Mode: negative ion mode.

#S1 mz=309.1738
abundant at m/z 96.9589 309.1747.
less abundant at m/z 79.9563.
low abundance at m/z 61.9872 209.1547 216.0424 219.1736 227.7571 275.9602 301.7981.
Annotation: The ion is C14H29O5S-. This scan alone may not settle the call. It comes off at 12.4 min. Energy setting: 40.

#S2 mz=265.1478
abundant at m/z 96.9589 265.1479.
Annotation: C12H25O4S-; most likely C12H26O4S as [M-H]-. No structure assigned. It comes off at 12.4 min. Energy setting: 40.

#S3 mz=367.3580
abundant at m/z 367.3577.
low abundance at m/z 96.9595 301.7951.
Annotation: Tentative composition C24H47O2-. This scan alone may not settle the call. The spectrum may be mixed. It comes off at 12.4 min. Energy setting: 40.

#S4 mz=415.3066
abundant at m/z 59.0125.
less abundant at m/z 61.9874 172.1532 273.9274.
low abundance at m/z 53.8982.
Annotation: Tentative composition C23H43O6-. It comes off at 12.4 min. Energy setting: 40.

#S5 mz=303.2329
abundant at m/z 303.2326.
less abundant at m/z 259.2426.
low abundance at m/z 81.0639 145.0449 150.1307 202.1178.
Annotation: The ion is C20H31O2-. It comes off at 12.4 min. Energy setting: 40.

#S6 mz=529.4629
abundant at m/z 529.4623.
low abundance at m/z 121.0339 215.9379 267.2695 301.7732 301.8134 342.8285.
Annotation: C35H61O3-; most likely C35H62O3 as [M-H]-. No structure assigned. It comes off at 12.4 min. Energy setting: 40.

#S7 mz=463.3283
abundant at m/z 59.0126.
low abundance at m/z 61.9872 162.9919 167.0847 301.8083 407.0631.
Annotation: Tentative composition C24H47O8-. This scan alone may not settle the call. It comes off at 12.4 min. Energy setting: 40.

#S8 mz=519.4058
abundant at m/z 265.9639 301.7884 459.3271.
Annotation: The ion is C32H55O5-. This scan alone may not settle the call. Some main peaks are unassigned, so the spectrum may be mixed. It comes off at 12.4 min. Energy setting: 40.

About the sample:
MS platform: Thermo Q Exactive HF hybrid Orbitrap
Sample: run type: blank
Dataset: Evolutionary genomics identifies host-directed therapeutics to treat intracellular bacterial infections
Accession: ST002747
